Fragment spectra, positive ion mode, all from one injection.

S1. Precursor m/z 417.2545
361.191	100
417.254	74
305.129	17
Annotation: Mass differences fit C4H8 to 361.191. Ranked ion formulas (unconfirmed): C27H33N2O2+, score 0.19. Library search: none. Retention 2451 s.

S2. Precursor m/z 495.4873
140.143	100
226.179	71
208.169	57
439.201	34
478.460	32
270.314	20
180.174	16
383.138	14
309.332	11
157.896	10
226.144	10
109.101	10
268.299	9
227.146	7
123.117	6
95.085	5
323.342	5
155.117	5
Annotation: Tentative composition C31H63N2O2+. Retention 2486 s.
Fragment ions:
  95.085 C7H11+
  109.101 C8H13+
  123.117 C9H15+
  140.143 C9H18N+
  155.117 C8H15N2O+
  180.174 C12H22N+
  208.169 C13H22NO+
  226.179 C13H24NO2+
  268.299 C18H38N+
  270.314 C18H40N+
  323.342 C21H43N2+
  478.460 C31H60NO2+ (loss of NH3)

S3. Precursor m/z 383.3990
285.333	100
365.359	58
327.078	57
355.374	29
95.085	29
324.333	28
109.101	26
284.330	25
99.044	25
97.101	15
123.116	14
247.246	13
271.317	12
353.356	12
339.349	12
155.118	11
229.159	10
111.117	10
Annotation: Low-mass fragments fit 155.118 C8H15N2O+, 111.117 C8H15+, 109.101 C8H13+, 97.101 C7H13+, 95.085 C7H11+. No formula scored well. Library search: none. Retention 2470 s.

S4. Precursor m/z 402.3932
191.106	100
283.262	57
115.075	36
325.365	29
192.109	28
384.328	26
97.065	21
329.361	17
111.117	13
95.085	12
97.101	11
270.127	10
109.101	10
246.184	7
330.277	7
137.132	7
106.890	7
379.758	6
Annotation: Tentative composition C24H52NO3+. Another ion of the same compound would help confirm this. Retention 2468 s.

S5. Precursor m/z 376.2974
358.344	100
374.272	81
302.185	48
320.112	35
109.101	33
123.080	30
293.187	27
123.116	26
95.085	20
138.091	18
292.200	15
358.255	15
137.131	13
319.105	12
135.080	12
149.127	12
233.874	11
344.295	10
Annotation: Low-mass fragments fit 123.116 C9H15+, 109.101 C8H13+, 95.085 C7H11+. No formula scored well. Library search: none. Retention 2461 s.

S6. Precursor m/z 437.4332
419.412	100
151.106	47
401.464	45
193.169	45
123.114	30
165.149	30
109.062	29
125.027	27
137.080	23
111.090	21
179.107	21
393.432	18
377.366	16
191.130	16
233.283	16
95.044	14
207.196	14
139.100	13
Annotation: Ion formula C29H57O2+; adduct and structure open. This scan alone may not settle the call. Some main peaks are unassigned, so the spectrum may be mixed. Retention 2490 s.

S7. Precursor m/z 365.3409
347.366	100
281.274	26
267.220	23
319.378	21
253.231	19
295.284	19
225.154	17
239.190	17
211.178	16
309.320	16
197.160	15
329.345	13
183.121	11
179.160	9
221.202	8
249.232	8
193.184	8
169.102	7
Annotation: Ion formula C24H45O2+; adduct and structure open. This scan alone may not settle the call. Some main peaks are unassigned, so the spectrum may be mixed. Retention 2430 s.

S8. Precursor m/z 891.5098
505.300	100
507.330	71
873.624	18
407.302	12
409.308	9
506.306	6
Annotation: Tentative composition C50H77NaO10P+. This scan alone may not settle the call. Retention 2501 s.

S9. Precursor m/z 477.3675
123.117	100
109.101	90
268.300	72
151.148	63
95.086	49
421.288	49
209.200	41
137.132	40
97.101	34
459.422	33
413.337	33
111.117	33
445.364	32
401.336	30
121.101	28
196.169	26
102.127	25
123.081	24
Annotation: Ranked ion formulas (unconfirmed): C28H49N2O4+, score 0.53. Top candidate: [M+H]+ of C28H48N2O4. If C28H49N2O4+: fragment formulas: 413.337 C23H45N2O4+, 401.336 C22H45N2O4+, 268.300 C18H38N+, 209.200 C13H25N2+, 196.169 C12H22NO+, 151.148 C11H19+, 137.132 C10H17+, 123.117 C9H15+, 123.081 C8H11O+, 121.101 C9H13+, 111.117 C8H15+, 109.101 C8H13+, 102.127 C6H16N+, 97.101 C7H13+, 95.086 C7H11+. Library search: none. Retention 2460 s.

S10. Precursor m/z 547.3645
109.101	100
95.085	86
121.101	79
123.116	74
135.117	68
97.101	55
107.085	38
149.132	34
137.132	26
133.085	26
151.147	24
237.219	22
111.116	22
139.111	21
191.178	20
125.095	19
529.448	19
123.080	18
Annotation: Low-mass fragments fit 151.147 C11H19+, 149.132 C11H17+, 137.132 C10H17+, 135.117 C10H15+, 123.116 C9H15+, 121.101 C9H13+, 111.116 C8H15+, 109.101 C8H13+, 107.085 C8H11+, 97.101 C7H13+, 95.085 C7H11+. Ranked ion formulas (unconfirmed): C32H51O7+, score 0.12. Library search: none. Retention 2465 s.

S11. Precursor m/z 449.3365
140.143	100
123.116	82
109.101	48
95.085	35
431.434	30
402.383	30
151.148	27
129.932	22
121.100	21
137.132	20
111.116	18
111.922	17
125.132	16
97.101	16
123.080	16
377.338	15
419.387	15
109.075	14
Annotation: Low-mass fragments fit 151.148 C11H19+, 140.143 C9H18N+, 137.132 C10H17+, 125.132 C9H17+, 123.116 C9H15+, 121.100 C9H13+, 111.116 C8H15+, 109.101 C8H13+, 109.075 C6H9N2+, 97.101 C7H13+, 95.085 C7H11+. Ranked ion formulas (unconfirmed): C26H45N2O4+, score 0.36. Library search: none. Retention 2462 s.

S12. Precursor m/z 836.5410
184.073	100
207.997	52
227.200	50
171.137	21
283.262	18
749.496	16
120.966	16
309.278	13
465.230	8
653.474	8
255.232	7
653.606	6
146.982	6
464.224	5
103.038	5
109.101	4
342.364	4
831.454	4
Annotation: A weak lead: PS 40:6, C46H78NO10P, [M+H]+. Retention 2477 s.
Fragment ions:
  109.101 C8H13+
  171.137 C10H19O2+
  184.073 C5H15NO4P+
  227.200 C14H27O2+
  255.232 C16H31O2+
  283.262 C18H35O2+
  309.278 C20H37O2+

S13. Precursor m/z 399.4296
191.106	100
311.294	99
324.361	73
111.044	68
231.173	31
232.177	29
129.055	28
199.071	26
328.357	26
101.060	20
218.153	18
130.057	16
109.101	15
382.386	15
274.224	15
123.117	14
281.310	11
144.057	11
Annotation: Low-mass fragments fit 129.055 C6H9O3+, 123.117 C9H15+, 109.101 C8H13+. No formula scored well. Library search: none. Retention 2515 s.

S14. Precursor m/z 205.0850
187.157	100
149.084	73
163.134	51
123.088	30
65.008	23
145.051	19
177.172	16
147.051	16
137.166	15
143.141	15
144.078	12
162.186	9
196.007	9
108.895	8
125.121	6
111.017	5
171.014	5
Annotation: Ion formula C12H13O3+; adduct and structure open. This scan alone may not settle the call. Some main peaks are unassigned, so the spectrum may be mixed. Retention 2491 s.

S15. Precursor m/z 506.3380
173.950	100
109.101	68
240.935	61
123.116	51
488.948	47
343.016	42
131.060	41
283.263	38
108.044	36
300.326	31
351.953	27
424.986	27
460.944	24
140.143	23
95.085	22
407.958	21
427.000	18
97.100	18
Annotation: Low-mass fragments fit 140.143 C9H18N+, 131.060 C8H7N2+, 123.116 C9H15+, 109.101 C8H13+, 97.100 C7H13+, 95.085 C7H11+. No formula scored well. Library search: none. Retention 2469 s.

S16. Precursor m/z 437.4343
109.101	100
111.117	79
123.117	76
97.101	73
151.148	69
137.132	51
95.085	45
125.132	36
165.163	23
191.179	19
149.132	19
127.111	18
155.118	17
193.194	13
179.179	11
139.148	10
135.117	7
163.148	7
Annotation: Ion C29H57O2+, likely [M+H]+ of C29H56O2; structure open. Retention 2426 s.
Fragment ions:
  95.085 C7H11+
  97.101 C7H13+
  109.101 C8H13+
  111.117 C8H15+
  123.117 C9H15+
  125.132 C9H17+
  127.111 C8H15O+
  135.117 C10H15+
  137.132 C10H17+
  139.148 C10H19+
  149.132 C11H17+
  151.148 C11H19+
  163.148 C12H19+
  165.163 C12H21+
  179.179 C13H23+
  191.179 C14H23+
  193.194 C14H25+

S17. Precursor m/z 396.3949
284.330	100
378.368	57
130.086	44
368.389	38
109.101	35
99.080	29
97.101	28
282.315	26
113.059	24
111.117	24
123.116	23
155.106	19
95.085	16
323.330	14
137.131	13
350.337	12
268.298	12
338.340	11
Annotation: Low-mass fragments fit 137.131 C10H17+, 123.116 C9H15+, 111.117 C8H15+, 109.101 C8H13+, 97.101 C7H13+, 95.085 C7H11+. No formula scored well. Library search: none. Retention 2431 s.

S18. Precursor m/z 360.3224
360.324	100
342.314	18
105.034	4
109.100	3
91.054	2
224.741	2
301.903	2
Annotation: Tentative composition C22H43NNaO+. Another ion of the same compound would help confirm this. Retention 2492 s.
Fragment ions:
  91.054 C7H7+
  109.100 C8H13+
  342.314 C22H41NNa+ (loss of H2O)
  360.324 C22H43NNaO+ precursor

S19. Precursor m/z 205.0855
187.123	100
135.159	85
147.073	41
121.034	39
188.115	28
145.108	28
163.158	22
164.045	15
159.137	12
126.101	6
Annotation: Ion formula C12H13O3+; adduct and structure open. This scan alone may not settle the call. Some main peaks are unassigned, so the spectrum may be mixed. Retention 2428 s.

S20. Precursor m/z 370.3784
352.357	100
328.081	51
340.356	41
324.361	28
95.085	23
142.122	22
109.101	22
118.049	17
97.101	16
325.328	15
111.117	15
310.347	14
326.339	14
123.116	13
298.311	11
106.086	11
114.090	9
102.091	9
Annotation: Low-mass fragments fit 123.116 C9H15+, 118.049 C4H8NO3+, 111.117 C8H15+, 109.101 C8H13+, 106.086 C4H12NO2+, 97.101 C7H13+, 95.085 C7H11+. No formula scored well. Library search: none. Retention 2493 s.

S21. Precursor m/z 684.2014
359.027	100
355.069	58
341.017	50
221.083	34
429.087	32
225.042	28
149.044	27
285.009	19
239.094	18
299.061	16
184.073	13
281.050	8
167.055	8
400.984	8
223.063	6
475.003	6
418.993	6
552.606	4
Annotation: Reads as siloxane background ion. Retention 2510 s.

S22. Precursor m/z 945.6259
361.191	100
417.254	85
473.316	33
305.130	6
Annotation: Tentative composition C58H91O6P2+. Likely class: Benzene and substituted derivatives. Retention 2423 s.
Chance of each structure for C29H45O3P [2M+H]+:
  bis(2,4-ditert-butylphenyl) methyl phosphite, COP(Oc1ccc(C(C)(C)C)cc1C(C)(C)C)Oc1ccc(C(C)(C)C)cc1C(C)(C)C 29%
  CC(C)(C)c1ccc(OP(C)(=O)Oc2ccc(C(C)(C)C)cc2C(C)(C)C)c(C(C)(C)C)c1 11%
  other 60%

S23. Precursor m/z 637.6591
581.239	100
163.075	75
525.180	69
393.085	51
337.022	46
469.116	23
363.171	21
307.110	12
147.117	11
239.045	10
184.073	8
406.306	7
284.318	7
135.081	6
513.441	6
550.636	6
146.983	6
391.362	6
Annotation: Low-mass fragments fit 147.117 C11H15+, 135.081 C9H11O+. No formula scored well. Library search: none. Retention 2509 s.

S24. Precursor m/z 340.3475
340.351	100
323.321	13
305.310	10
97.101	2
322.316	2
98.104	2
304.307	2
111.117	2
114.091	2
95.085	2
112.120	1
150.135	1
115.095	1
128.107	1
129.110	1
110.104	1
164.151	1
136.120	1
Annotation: Mass differences fit NH3 to 323.321, H2O + NH3 to 305.310. Low-mass fragments fit 111.117 C8H15+, 97.101 C7H13+, 95.085 C7H11+. No formula scored well. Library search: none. Retention 2435 s.

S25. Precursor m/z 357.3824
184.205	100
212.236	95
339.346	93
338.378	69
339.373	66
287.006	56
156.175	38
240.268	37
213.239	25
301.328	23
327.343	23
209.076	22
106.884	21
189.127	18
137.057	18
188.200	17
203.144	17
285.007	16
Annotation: Mass differences fit H2O to 339.373. Low-mass fragments fit 156.175 C10H22N+. No formula scored well. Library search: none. Retention 2514 s.

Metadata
Organism: Homo sapiens
Instrument: LTQ Orbitrap Velos
Preparation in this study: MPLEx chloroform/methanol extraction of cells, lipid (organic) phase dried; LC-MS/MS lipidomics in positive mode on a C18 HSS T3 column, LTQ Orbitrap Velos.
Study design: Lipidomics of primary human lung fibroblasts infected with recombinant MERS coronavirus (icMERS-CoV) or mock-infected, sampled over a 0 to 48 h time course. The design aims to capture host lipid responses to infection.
Material: primary lung fibroblasts
Time: 36 h
Treatment: mock infection (control)
Method: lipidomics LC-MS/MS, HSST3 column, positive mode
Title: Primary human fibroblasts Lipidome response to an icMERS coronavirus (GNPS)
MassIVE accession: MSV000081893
